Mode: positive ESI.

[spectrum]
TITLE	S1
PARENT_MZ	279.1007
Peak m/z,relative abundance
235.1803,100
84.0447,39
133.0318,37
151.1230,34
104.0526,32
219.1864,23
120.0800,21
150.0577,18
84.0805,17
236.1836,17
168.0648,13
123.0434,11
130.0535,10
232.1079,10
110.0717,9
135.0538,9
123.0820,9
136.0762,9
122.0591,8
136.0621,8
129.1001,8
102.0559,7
Precursor loses C5H7NO3 to 150.0577. Small ions: 151.1230 C9H15N2+, 136.0762 C8H10NO+, 120.0800 C8H10N+, 84.0805 C5H10N+, 84.0447 C4H6NO+. Possible markers: 120.0800 (phenylalanine immonium), 84.0805 (lysine or pipecolate immonium), 84.0447 (glutamate or glutamine fragment). Retention 0.7 min.

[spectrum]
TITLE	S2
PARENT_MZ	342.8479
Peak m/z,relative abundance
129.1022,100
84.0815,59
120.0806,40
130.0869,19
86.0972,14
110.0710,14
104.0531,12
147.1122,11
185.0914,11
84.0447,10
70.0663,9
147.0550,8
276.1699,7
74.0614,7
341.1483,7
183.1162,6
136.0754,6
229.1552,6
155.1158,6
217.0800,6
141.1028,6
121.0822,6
Small ions: 129.1022 C6H13N2O+, 120.0806 C8H10N+, 84.0815 C5H10N+, 84.0447 C4H6NO+. Possible markers: 120.0806 (phenylalanine immonium), 84.0815 (lysine or pipecolate immonium). Retention 2.6 min.

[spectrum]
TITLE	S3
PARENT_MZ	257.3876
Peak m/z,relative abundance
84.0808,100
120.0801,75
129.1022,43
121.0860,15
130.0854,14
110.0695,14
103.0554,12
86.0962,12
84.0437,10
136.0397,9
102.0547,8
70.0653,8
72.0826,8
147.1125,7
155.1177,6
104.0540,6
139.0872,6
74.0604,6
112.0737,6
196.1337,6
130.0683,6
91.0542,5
Not annotated. Retention 2.6 min.

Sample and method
Sample origin: Mus musculus
Instrument: maXis
Preparation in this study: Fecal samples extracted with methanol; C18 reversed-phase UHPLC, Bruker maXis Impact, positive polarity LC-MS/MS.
Sample: method: C18 RP-UHPLC, positive mode, maXis Impact; extract: methanol; material: feces
Study: SEED Mouse Fecal
Keywords: mouse, fecal, SEED
Accession: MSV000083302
